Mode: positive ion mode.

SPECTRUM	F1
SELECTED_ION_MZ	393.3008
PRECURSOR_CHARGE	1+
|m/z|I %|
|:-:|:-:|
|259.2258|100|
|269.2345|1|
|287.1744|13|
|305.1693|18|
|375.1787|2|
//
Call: Composition C24H41O4+; not identified further. A better scan would help confirm this. RT 589 s.

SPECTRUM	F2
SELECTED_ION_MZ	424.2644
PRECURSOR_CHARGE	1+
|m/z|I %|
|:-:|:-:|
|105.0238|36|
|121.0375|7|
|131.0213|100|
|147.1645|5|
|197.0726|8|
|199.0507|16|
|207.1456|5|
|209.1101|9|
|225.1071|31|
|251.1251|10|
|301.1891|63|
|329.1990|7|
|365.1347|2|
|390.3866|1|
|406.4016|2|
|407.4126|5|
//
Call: Composition C30H34NO+; not identified further. A better scan would help confirm this. Some main peaks are unassigned, so the spectrum may be mixed. RT 581 s.

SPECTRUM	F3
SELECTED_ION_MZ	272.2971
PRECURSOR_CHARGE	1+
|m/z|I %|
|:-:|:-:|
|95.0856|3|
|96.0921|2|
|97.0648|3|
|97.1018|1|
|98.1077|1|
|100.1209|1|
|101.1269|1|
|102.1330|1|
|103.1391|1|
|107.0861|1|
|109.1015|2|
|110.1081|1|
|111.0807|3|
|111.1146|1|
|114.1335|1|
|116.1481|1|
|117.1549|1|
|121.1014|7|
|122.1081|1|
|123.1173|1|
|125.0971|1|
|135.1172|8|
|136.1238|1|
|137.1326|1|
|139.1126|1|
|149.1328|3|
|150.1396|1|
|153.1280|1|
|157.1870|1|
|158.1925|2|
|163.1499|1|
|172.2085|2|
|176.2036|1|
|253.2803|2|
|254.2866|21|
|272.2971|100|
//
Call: Mass differences fit H2O to 254.2866. Formula: undetermined. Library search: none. RT 602 s.

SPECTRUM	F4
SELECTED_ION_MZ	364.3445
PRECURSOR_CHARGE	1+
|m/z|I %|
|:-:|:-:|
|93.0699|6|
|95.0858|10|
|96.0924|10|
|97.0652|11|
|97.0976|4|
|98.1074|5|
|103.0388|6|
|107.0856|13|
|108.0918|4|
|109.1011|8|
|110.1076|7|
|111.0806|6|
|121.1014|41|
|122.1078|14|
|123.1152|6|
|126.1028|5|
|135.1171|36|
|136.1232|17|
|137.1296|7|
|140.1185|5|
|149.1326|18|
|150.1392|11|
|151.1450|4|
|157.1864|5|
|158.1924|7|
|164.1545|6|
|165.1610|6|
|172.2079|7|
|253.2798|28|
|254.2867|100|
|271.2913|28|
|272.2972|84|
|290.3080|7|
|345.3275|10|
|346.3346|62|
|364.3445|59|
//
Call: Mass differences fit H2O to 346.3346. Fragments with one fitting formula: 149.1326 C11H17+, 135.1171 C10H15+, 121.1014 C9H13+. Formula: undetermined. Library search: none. RT 599 s.

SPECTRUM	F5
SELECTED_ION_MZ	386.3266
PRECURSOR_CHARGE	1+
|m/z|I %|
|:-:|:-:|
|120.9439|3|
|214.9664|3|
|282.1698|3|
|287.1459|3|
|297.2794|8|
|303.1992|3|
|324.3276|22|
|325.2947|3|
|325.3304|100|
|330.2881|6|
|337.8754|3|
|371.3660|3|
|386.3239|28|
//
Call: Tentative composition C22H44NO4+. A better scan would help confirm this. Some main peaks are unassigned, so the spectrum may be mixed. RT 593 s.

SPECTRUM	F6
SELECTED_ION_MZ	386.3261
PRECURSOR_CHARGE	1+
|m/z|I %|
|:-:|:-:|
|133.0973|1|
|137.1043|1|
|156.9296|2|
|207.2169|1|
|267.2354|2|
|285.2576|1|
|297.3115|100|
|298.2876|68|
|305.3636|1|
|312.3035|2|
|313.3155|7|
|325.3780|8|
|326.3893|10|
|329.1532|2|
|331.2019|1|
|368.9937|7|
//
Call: Tentative composition C22H44NO4+. A better scan would help confirm this. RT 603 s.

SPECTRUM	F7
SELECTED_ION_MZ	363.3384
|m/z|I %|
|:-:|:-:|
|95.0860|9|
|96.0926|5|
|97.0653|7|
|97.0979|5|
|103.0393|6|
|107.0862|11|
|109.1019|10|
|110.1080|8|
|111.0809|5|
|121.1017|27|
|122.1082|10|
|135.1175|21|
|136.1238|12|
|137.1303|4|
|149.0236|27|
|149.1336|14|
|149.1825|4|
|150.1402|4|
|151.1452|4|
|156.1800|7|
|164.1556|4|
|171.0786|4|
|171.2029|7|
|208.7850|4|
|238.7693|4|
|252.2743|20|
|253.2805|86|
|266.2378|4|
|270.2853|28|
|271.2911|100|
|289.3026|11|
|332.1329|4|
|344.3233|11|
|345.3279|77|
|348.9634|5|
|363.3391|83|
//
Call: Mass differences fit H2O to 345.3279. Fragments with one fitting formula: 135.1175 C10H15+, 121.1017 C9H13+, 107.0862 C8H11+. Formula: undetermined. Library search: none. RT 604 s.

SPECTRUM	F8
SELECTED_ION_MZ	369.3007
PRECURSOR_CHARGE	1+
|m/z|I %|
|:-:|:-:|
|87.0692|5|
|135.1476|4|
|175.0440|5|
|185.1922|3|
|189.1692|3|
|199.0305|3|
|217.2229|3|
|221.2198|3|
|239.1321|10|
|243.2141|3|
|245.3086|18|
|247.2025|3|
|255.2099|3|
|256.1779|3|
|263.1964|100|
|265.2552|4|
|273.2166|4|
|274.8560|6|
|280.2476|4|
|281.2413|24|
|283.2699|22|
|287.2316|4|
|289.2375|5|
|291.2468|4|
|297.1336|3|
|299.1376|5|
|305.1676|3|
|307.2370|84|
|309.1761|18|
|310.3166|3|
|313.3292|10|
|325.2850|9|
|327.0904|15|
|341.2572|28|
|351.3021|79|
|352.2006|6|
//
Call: Tentative composition C22H41O4+. A better scan would help confirm this. Some main peaks are unassigned, so the spectrum may be mixed. RT 582 s.

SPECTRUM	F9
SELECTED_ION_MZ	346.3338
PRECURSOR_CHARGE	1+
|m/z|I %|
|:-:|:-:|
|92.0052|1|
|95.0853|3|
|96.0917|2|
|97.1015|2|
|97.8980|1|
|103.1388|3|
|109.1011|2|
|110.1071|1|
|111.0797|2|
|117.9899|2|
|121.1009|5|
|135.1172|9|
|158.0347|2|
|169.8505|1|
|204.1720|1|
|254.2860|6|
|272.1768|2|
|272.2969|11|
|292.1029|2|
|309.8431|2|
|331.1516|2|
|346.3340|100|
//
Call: Fragments with one fitting formula: 135.1172 C10H15+, 121.1009 C9H13+, 95.0853 C7H11+. Formula: undetermined. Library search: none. RT 592 s.

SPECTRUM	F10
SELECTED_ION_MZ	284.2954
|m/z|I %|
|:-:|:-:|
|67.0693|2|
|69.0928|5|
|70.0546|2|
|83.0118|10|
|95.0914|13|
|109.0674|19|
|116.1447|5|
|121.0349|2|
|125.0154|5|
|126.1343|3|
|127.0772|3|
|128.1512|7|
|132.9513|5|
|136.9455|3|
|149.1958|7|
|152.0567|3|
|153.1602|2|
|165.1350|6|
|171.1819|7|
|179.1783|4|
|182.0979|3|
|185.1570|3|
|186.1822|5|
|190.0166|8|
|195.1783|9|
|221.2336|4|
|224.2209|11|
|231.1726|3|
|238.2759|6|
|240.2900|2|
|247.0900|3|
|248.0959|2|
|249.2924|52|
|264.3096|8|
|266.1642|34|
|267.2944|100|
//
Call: Tentative composition C18H38NO+. Some main peaks are unassigned, so the spectrum may be mixed. RT 574 s.

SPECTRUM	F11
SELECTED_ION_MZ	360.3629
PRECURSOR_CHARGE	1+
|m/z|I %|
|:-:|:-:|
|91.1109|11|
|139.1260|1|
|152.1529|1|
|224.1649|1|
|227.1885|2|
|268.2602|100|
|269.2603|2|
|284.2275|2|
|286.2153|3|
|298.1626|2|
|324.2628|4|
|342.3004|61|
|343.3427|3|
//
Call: Tentative composition C25H46N+. Some main peaks are unassigned, so the spectrum may be mixed. RT 571 s.

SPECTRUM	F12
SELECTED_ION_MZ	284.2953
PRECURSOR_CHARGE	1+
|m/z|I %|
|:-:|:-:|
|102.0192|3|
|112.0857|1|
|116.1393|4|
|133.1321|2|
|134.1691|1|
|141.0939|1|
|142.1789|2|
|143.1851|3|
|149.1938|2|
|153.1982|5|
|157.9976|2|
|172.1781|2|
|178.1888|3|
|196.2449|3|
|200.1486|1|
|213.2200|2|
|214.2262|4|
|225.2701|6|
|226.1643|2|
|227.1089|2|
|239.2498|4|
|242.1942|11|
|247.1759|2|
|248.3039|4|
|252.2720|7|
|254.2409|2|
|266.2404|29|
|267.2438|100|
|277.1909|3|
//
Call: Tentative composition C18H38NO+. Some main peaks are unassigned, so the spectrum may be mixed. RT 595 s.

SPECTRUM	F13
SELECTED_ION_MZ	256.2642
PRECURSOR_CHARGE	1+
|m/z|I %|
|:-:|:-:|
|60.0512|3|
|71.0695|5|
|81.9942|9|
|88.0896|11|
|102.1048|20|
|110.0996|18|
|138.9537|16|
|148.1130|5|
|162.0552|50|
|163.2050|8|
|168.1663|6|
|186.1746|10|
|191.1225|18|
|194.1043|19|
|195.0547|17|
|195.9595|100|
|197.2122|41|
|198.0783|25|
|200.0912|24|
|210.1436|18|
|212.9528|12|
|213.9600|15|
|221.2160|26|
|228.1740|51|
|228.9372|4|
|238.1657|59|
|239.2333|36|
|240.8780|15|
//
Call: Tentative composition C16H34NO+. A better scan would help confirm this. Some main peaks are unassigned, so the spectrum may be mixed. RT 579 s.

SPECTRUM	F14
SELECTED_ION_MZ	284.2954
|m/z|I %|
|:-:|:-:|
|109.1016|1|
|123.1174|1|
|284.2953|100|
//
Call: Tentative composition C18H38NO+. A better scan would help confirm this. RT 574 s.

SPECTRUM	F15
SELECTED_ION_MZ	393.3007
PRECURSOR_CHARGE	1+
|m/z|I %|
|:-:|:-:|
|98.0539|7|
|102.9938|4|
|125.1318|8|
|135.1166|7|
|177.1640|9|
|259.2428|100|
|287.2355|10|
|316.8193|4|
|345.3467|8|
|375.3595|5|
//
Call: Tentative composition C24H41O4+. A better scan would help confirm this. RT 579 s.

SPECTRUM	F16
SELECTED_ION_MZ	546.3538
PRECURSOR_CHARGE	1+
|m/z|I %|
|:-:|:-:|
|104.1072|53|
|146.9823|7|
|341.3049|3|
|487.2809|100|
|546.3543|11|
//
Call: Mass differences fit C3H9N to 487.2809. Probably LPC 18:0, C26H54NO7P, as [M+Na]+. RT 568 s.

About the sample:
Source: Homo sapiens
MS platform: LTQ Orbitrap Velos
Treatment: mock infection
Strain: HEK293T-ACE2
Material: cells
Title: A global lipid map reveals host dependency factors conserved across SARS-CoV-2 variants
